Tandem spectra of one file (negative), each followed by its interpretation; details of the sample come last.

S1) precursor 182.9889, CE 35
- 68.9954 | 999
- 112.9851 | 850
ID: Composition C3HF6O2-; not identified further. A better scan would help confirm this. Estimated probability 0.98. Retention time: 9.6 min.

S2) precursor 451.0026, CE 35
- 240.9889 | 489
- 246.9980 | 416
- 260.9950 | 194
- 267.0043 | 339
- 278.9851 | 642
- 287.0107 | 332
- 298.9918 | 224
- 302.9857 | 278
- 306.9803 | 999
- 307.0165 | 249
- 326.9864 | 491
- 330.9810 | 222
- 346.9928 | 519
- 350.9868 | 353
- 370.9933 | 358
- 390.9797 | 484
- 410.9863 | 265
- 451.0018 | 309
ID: Precursor loses C2H4O2 to 390.9797. The spectrum may be mixed. Retention time: 9.6 min.

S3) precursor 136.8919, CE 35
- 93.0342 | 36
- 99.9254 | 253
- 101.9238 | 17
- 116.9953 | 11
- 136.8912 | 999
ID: Reads as inorganic or metal-containing ion. Estimated probability 0.80. Retention time: 10.2 min.

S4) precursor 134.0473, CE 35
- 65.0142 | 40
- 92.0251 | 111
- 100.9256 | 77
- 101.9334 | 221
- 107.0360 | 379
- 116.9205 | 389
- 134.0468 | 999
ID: Precursor loses HCN to 107.0360. Composition C5H4N5-; not identified further. Retention time: 9.5 min.

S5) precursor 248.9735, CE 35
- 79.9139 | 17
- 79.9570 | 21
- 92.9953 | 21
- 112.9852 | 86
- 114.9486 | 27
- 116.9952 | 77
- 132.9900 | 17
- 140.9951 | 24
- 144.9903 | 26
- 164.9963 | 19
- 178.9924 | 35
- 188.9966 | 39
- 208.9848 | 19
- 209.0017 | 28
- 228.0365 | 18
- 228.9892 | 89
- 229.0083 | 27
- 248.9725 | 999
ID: Reads as inorganic or metal-containing ion. A better scan would help confirm this. Estimated probability 0.78. Retention time: 9.7 min.

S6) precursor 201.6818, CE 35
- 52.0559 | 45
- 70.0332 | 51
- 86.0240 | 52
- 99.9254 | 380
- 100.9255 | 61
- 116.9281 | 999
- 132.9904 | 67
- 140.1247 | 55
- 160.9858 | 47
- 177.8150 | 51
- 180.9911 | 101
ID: Reads as inorganic or metal-containing ion. Estimated probability 0.80. The spectrum may be mixed. Retention time: 9.2 min.

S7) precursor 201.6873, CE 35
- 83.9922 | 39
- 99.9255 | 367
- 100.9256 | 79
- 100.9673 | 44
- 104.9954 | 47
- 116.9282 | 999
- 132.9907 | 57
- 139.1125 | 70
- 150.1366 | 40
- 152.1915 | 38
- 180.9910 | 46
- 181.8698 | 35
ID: Reads as inorganic or metal-containing ion. Estimated probability 0.80. The spectrum may be mixed. Retention time: 9.3 min.

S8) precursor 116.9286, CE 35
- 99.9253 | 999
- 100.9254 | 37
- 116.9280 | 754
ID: Reads as inorganic or metal-containing ion. A better scan would help confirm this. Estimated probability 0.78. Retention time: 9.9 min.

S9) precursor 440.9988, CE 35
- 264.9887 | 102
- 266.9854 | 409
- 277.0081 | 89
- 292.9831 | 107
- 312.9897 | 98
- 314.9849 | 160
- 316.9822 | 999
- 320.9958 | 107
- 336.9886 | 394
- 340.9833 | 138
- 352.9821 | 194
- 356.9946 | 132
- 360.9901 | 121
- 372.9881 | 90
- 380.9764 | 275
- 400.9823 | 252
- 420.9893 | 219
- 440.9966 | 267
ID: Precursor loses HF to 420.9893, C2H4O2 to 380.9764. Retention time: 8.9 min.

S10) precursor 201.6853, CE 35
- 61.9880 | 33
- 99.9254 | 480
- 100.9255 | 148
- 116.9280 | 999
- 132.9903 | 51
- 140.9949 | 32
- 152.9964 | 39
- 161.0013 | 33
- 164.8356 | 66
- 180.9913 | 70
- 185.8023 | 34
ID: Reads as inorganic or metal-containing ion. Estimated probability 0.80. The spectrum may be mixed. Retention time: 9.8 min.

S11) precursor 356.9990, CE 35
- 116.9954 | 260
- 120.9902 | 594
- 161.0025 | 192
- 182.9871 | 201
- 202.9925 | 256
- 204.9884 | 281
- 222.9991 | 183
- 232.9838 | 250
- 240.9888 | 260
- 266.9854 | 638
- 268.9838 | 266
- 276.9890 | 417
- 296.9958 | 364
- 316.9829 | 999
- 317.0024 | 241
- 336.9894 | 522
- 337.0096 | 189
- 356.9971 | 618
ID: Not annotated. Retention time: 9.4 min.

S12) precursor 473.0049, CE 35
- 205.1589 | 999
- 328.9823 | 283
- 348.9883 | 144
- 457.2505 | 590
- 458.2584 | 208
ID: Reads as metal adduct ion. A better scan would help confirm this. Estimated probability 0.72. The spectrum may be mixed. Retention time: 9.1 min.

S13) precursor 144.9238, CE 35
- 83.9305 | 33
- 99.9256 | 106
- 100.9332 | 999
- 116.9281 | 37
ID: Reads as inorganic or metal-containing ion. Estimated probability 0.80. Retention time: 10.2 min.

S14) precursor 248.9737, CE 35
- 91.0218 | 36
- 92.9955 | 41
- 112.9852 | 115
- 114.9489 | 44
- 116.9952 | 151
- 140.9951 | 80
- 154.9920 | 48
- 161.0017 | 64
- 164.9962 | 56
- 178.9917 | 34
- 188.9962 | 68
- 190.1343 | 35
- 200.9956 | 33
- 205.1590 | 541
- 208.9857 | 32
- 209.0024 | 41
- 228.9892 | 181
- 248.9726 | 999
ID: Reads as inorganic or metal-containing ion. A better scan would help confirm this. Estimated probability 0.78. Retention time: 9.3 min.

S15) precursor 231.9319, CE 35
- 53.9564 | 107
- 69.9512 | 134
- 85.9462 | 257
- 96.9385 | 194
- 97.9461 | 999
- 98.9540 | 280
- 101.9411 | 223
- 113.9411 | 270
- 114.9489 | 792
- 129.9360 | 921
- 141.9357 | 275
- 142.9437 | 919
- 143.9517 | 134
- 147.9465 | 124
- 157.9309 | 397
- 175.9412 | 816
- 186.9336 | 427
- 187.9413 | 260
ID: Reads as inorganic or metal-containing ion. Estimated probability 0.80. Retention time: 9.6 min.

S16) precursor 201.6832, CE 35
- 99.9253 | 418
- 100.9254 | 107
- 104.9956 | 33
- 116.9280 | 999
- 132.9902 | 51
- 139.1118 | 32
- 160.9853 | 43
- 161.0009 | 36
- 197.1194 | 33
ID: Reads as inorganic or metal-containing ion. Estimated probability 0.80. The spectrum may be mixed. Retention time: 9.5 min.

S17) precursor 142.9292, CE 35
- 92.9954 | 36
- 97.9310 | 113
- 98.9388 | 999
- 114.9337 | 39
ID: Reads as inorganic or metal-containing ion. A better scan would help confirm this. Estimated probability 0.78. Retention time: 10.2 min.

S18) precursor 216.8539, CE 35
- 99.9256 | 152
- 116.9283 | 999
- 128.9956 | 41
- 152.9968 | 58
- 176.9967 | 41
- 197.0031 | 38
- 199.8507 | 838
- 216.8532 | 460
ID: Reads as inorganic or metal-containing ion. A better scan would help confirm this. Estimated probability 0.78. Retention time: 9.8 min.

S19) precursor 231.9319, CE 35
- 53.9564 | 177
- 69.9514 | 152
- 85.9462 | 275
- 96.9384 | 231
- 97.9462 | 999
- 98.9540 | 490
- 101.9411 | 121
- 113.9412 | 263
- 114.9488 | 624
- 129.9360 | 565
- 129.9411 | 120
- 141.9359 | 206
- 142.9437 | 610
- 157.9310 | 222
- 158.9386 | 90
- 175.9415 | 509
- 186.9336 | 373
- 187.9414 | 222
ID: Reads as inorganic or metal-containing ion. Estimated probability 0.80. Retention time: 9.3 min.

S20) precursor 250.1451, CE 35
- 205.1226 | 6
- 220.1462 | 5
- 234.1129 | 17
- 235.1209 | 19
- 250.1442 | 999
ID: Precursor loses CH3NO to 205.1226. Likely 2,6-Di-tert-butyl-4-nitrophenol, CC(C)(C)c1cc([N+](=O)[O-])cc(C(C)(C)C)c1O or a close isomer (C14H21NO3, [M-H]-). Estimated probability 0.75. Retention time: 9.2 min.
Chance of each structure for C14H21NO3 [M-H]-: 41% 2,6-Di-tert-butyl-4-nitrophenol, CC(C)(C)c1cc([N+](=O)[O-])cc(C(C)(C)C)c1O; 6% 2,4-di-tert-butyl-6-nitrophenol, CC(C)(C)c1cc([N+](=O)[O-])c(O)c(C(C)(C)C)c1; 53% other

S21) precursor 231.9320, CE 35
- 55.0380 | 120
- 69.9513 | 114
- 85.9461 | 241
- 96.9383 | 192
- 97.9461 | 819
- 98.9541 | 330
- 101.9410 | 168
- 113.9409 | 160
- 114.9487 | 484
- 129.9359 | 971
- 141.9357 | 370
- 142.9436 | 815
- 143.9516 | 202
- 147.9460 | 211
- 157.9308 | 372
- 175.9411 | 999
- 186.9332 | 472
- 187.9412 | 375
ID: Reads as inorganic or metal-containing ion. Estimated probability 0.80. Retention time: 8.9 min.

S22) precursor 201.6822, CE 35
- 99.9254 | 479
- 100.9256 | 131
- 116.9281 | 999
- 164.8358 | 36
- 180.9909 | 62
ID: Reads as inorganic or metal-containing ion. Estimated probability 0.80. The spectrum may be mixed. Retention time: 10.2 min.

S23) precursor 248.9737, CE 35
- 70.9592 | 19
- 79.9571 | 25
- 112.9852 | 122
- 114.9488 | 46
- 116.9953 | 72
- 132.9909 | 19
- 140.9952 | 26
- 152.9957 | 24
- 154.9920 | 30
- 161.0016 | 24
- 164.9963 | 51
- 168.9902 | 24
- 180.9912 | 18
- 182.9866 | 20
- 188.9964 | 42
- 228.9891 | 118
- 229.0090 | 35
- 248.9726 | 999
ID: Reads as inorganic or metal-containing ion. A better scan would help confirm this. Estimated probability 0.78. Retention time: 10.1 min.

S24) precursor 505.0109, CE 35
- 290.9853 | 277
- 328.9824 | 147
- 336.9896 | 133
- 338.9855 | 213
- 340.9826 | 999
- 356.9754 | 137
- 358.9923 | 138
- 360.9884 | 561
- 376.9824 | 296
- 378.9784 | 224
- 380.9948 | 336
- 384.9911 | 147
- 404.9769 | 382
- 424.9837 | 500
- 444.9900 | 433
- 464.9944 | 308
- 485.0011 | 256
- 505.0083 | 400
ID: Reads as metal adduct ion. Estimated probability 0.59. The spectrum may be mixed. Retention time: 8.8 min.

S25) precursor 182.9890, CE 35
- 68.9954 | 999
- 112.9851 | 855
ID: Assigned ions: 112.9851 C2F3O2-, 68.9954 CF3-. Composition C3HF6O2-; not identified further. Estimated probability 0.94. Retention time: 10.2 min.

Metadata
Organism: Homo sapiens
Instrument: Thermo Orbitrap Fusion Lumos Tribrid
Preparation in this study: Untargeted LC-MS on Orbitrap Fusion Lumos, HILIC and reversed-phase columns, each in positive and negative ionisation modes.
Method: reversed-phase negative mode
Clinical group: leukemia
Material: pre-infusion CD19 CAR-T cells
Sample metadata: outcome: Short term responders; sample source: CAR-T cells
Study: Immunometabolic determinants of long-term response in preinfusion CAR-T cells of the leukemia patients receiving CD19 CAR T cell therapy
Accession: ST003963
